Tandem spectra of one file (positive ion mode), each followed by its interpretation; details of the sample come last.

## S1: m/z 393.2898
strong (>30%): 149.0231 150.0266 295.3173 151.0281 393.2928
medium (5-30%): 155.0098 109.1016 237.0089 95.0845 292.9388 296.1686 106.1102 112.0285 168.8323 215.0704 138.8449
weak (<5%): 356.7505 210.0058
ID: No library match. Formula: undetermined. Fragments with one fitting formula: 109.1016 C8H13+, 95.0845 C7H11+. tR 32.1 min.

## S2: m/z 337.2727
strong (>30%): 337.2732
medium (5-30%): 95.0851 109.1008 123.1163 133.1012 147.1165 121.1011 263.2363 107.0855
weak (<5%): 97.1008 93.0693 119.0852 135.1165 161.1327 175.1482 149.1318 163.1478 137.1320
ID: Likely the lipid MG 18:2 (C21H38O4, [M+H-H2O]+). tR 34.3 min.
Assigned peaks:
337.2732 C21H37O3+ (precursor)
263.2363 C18H31O+ (loss of C3H6O2)
175.1482 C13H19+ (loss of C8H18O3)
163.1478 C12H19+ (loss of C9H18O3)
161.1327 C12H17+ (loss of C9H20O3)
149.1318 C11H17+ (loss of C10H20O3)
147.1165 C11H15+ (loss of C10H22O3)
137.1320 C10H17+
135.1165 C10H15+
133.1012 C10H13+
123.1163 C9H15+
121.1011 C9H13+
119.0852 C9H11+
109.1008 C8H13+
107.0855 C8H11+
97.1008 C7H13+
95.0851 C7H11+
93.0693 C7H9+

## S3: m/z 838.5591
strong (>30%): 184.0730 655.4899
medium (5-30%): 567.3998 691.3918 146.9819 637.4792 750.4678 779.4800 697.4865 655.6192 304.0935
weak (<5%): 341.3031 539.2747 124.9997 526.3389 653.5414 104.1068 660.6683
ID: Tentatively CCCCCCCCC=CCC=CC=CC(O)CCCC(=O)OCC(COP(=O)([O-])OCC[N+](C)(C)C)OC(=O)CCCCCCCCc1oc(CCC)c(C)c1C or a related isomer (C46H80NO10P, [M+H]+). tR 37.6 min.
Assigned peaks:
779.4800 C43H72O10P+ (loss of C3H9N)
750.4678 C41H69NO9P+ (loss of C5H12O)
304.0935 C12H19NO6P+
184.0730 C5H15NO4P+

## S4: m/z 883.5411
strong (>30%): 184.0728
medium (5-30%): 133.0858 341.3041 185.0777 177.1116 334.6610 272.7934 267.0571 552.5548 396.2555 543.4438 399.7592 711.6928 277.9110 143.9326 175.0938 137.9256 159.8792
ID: Tentative composition C46H80N2O12P+. tR 36.2 min.
Assigned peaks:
341.3041 C21H41O3+
184.0728 C5H15NO4P+

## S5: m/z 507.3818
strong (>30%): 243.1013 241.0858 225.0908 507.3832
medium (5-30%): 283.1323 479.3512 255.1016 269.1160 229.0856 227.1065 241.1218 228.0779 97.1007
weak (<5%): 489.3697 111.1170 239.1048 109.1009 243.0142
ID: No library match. Candidate ion formulas, none certain: C34H51O3+ (97% of fragment height); C26H55N2O5S+ (100% of fragment height). Top candidate: [M+H]+ of C34H50O3. If C34H51O3+: fragments: 479.3512 C32H47O3+, 283.1323 C18H19O3+, 269.1160 C17H17O3+, 255.1016 C16H15O3+, 243.1013 C15H15O3+, 241.1218 C16H17O2+, 241.0858 C15H13O3+, 229.0856 C14H13O3+, 227.1065 C15H15O2+, 225.0908 C15H13O2+, 97.1007 C7H13+. Neutral losses: C2H4 to 479.3512. tR 36.1 min.

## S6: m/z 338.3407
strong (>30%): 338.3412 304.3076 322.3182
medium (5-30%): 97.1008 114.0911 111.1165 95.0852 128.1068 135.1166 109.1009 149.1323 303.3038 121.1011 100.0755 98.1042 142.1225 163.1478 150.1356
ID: Composition C22H44NO+; not identified further. tR 37.0 min.
Assigned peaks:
338.3412 C22H44NO+ (precursor)
303.3038 C22H39+ (loss of H2O + NH3)
163.1478 C12H19+ (loss of C10H25NO)
149.1323 C11H17+ (loss of C11H27NO)
142.1225 C8H16NO+ (loss of C14H28)
135.1166 C10H15+
128.1068 C7H14NO+
121.1011 C9H13+
114.0911 C6H12NO+
111.1165 C8H15+
109.1009 C8H13+
100.0755 C5H10NO+
97.1008 C7H13+
95.0852 C7H11+

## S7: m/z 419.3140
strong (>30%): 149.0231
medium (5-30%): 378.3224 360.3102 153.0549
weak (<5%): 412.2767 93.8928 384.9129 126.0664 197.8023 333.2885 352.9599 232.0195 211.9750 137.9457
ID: Tentative composition C26H43O4+. Class: Benzene and substituted derivatives. tR 37.4 min.
Assigned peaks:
153.0549 C8H9O3+
149.0231 C8H5O3+

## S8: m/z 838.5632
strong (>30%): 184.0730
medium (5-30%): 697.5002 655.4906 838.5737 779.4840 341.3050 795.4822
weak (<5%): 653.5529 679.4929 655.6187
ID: Tentative composition C46H81NO10P+. tR 33.1 min.
Assigned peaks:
779.4840 C43H72O10P+ (loss of C3H9N)
653.5529 C43H73O4+ (loss of C3H8NO6P)
341.3050 C21H41O3+
184.0730 C5H15NO4P+

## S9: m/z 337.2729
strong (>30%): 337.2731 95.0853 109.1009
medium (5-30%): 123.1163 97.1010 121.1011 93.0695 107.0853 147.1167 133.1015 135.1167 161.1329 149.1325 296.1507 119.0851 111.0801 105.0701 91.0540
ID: Tentatively the lipid MG 18:2 (C21H38O4, [M+H-H2O]+). tR 35.4 min.
Assigned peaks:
337.2731 C21H37O3+ (precursor)
161.1329 C12H17+ (loss of C9H20O3)
149.1325 C11H17+ (loss of C10H20O3)
147.1167 C11H15+ (loss of C10H22O3)
135.1167 C10H15+
133.1015 C10H13+
123.1163 C9H15+
121.1011 C9H13+
119.0851 C9H11+
111.0801 C7H11O+
109.1009 C8H13+
107.0853 C8H11+
105.0701 C8H9+
97.1010 C7H13+
95.0853 C7H11+
93.0695 C7H9+
91.0540 C7H7+

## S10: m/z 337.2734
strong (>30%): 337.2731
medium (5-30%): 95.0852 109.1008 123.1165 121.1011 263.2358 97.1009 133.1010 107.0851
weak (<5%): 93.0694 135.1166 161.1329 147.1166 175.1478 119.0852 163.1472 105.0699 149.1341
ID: Likely the lipid MG 18:2 (C21H38O4, [M+H-H2O]+). tR 33.4 min.
Assigned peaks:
337.2731 C21H37O3+ (precursor)
263.2358 C18H31O+ (loss of C3H6O2)
175.1478 C13H19+ (loss of C8H18O3)
163.1472 C12H19+ (loss of C9H18O3)
161.1329 C12H17+ (loss of C9H20O3)
147.1166 C11H15+ (loss of C10H22O3)
135.1166 C10H15+
133.1010 C10H13+
123.1165 C9H15+
121.1011 C9H13+
119.0852 C9H11+
109.1008 C8H13+
107.0851 C8H11+
105.0699 C8H9+
97.1009 C7H13+
95.0852 C7H11+
93.0694 C7H9+

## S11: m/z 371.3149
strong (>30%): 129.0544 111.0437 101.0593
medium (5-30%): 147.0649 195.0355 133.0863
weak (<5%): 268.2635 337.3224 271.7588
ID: Tentatively Di(2-ethylhexyl) adipate, CCCCC(CC)COC(=O)CCCCC(=O)OCC(CC)CCCC (C22H42O4, [M+H]+). Class: Fatty Acyls. tR 33.0 min.
Assigned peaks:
147.0649 C6H11O4+
129.0544 C6H9O3+
111.0437 C6H7O2+
101.0593 C5H9O2+
Possible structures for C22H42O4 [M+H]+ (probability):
Di(2-ethylhexyl) adipate, CCCCC(CC)COC(=O)CCCCC(=O)OCC(CC)CCCC 0.65
Dioctyl adipate, CCCCCCCCOC(=O)CCCCC(=O)OCCCCCCCC 0.11
not listed 0.24

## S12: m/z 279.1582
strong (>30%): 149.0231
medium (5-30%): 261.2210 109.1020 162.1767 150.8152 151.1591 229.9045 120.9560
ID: Likely formula C16H22O4 ([M+H]+, ion C16H23O4+). Class: Benzene and substituted derivatives. A better scan would help confirm this. tR 32.7 min.
Assigned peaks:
149.0231 C8H5O3+ (loss of C8H18O)
109.1020 C8H13+ (loss of C8H10O4)
Possible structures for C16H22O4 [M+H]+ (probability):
Dibutyl phthalate, CCCCOC(=O)c1ccccc1C(=O)OCCCC 0.28
Diisobutyl phthalate, CC(C)COC(=O)c1ccccc1C(=O)OCC(C)C 0.06
Octyl hydrogen phthalate, CCCCCCCCOC(=O)c1ccccc1C(=O)O 0.05
not listed 0.61

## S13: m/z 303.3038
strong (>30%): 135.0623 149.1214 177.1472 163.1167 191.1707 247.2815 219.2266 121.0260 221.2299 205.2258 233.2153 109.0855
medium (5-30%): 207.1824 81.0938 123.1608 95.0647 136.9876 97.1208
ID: Composition C22H39+; not identified further. A better scan would help confirm this. Some main peaks are unassigned, so the spectrum may be mixed. tR 37.3 min.

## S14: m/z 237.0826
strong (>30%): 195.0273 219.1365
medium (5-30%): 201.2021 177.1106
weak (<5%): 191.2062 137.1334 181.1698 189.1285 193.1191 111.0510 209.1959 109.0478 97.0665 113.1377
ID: Probably not a sample metabolite as such: calcium adduct ion, CaC8H21O3S+. A better scan would help confirm this. tR 32.5 min.

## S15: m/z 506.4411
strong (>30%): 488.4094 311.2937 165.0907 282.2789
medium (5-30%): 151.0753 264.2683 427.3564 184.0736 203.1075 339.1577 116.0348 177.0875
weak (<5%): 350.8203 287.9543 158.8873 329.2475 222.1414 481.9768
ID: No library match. Candidate ion formulas, none certain: C28H60NO6+ (46% of fragment height). Fragments with one fitting formula: 116.0348 C4H6NO3+. tR 31.7 min.

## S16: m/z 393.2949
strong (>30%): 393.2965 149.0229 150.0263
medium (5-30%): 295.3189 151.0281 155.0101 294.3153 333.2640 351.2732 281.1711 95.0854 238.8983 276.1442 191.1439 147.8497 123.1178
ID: Tentative composition C22H42NaO4+. This spectrum alone may not be enough to confirm it. tR 33.2 min.

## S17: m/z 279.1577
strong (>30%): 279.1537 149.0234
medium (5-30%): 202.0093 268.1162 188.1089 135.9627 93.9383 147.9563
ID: Likely formula C16H22O4 ([M+H]+, ion C16H23O4+). tR 31.7 min.

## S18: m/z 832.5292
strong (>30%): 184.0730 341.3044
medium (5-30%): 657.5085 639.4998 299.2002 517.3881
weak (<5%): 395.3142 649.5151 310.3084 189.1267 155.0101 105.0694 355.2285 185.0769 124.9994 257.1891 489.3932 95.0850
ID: Tentatively CCCCCCCCCCCCCCCCCC(=O)OCC(COP(=O)(O)OCCN)OC(=O)CCCC=CCC1C2CC(OO2)C1C=CC(CCCCC)OO or a related isomer (C43H78NO12P, [M+H]+). tR 32.1 min.
Assigned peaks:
649.5151 C36H74O7P+ (loss of C7H5NO5)
517.3881 C32H53O5+
395.3142 C24H43O4+
341.3044 C21H41O3+
310.3084 C20H40NO+
299.2002 C20H27O2+
189.1267 C13H17O+
184.0730 C5H15NO4P+
155.0101 C3H8O5P+
Possible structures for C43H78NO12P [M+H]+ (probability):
CCCCCCCCCCCCCCCCCC(=O)OCC(COP(=O)(O)OCCN)OC(=O)CCCC=CCC1C2CC(OO2)C1C=CC(CCCCC)OO 0.07
CCCCCCCCC=CCCCCCCCC(=O)OCC(COP(=O)(O)OCCN)OC(=O)CCCC=CCC1C(O)CC(O)OC1C=CC(O)CCCCC 0.04
not listed 0.89

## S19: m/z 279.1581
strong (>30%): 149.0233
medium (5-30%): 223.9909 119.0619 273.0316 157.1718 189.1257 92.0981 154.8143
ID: Likely formula C16H22O4 ([M+H]+, ion C16H23O4+). tR 33.7 min.

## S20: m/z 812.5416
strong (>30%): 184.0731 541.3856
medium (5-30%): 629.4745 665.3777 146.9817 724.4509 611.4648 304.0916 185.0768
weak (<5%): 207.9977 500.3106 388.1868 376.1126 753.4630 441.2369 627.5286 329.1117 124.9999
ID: Tentative composition C44H79NO10P+. This spectrum alone may not be enough to confirm it. tR 36.4 min.
Assigned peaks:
724.4509 C39H67NO9P+ (loss of C5H12O)
500.3106 C26H47NO6P+
184.0731 C5H15NO4P+

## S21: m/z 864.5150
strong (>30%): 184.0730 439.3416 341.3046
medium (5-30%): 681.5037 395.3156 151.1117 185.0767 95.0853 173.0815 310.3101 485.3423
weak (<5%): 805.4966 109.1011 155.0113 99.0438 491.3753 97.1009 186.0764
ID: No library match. Formula: undetermined. Fragments with one fitting formula: 151.1117 C10H15O+, 95.0853 C7H11+. tR 32.2 min.

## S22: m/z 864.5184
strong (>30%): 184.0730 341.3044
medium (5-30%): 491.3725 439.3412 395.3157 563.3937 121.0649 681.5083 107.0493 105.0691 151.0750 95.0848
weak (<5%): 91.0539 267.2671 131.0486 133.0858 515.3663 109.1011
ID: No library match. Formula: undetermined. Fragments with one fitting formula: 121.0649 C8H9O+, 107.0493 C7H7O+, 105.0691 C8H9+, 95.0848 C7H11+. tR 31.1 min.

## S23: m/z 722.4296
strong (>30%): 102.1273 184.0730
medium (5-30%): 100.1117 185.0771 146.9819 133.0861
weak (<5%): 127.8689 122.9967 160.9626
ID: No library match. Formula: undetermined. Fragments with one fitting formula: 133.0861 C6H13O3+, 102.1273 C6H16N+, 100.1117 C6H14N+. tR 36.8 min.

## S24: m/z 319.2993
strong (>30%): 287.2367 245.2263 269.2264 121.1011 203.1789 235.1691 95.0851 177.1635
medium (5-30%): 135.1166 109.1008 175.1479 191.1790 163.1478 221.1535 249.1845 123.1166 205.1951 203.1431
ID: Tentative composition C22H39O+. tR 31.9 min.
Assigned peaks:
245.2263 C18H29+ (loss of C4H10O)
205.1951 C15H25+ (loss of C7H14O)
203.1789 C15H23+ (loss of C7H16O)
191.1790 C14H23+ (loss of C8H16O)
177.1635 C13H21+ (loss of C9H18O)
175.1479 C13H19+ (loss of C9H20O)
163.1478 C12H19+ (loss of C10H20O)
135.1166 C10H15+ (loss of C12H24O)
123.1166 C9H15+ (loss of C13H24O)
121.1011 C9H13+ (loss of C13H26O)
109.1008 C8H13+
95.0851 C7H11+

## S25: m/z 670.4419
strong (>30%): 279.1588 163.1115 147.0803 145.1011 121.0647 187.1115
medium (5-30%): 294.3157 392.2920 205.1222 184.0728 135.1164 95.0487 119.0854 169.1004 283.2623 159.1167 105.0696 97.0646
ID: Tentative composition C36H65NO8P+. tR 32.3 min.
Assigned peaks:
392.2920 C20H43NO4P+
294.3157 C20H40N+
283.2623 C18H35O2+
279.1588 C16H23O4+
205.1222 C13H17O2+
187.1115 C13H15O+
184.0728 C5H15NO4P+
169.1004 C13H13+
163.1115 C11H15O+
159.1167 C12H15+
147.0803 C10H11O+
145.1011 C11H13+
135.1164 C10H15+
121.0647 C8H9O+
119.0854 C9H11+
105.0696 C8H9+
97.0646 C6H9O+
95.0487 C6H7O+

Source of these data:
Organism or sample type: Papio anubis
Mass spectrometer: LTQ Orbitrap Velos (Thermo Scientific)
Study design: Study of how moderate maternal nutrient restriction causing intrauterine growth restriction affects fetal baboon cardiac tissue. Lipidomics of fetal heart tissue was done, with fetuses from control-fed or 70% diet-restricted mothers.
Material: fetal cardiac tissue
Project: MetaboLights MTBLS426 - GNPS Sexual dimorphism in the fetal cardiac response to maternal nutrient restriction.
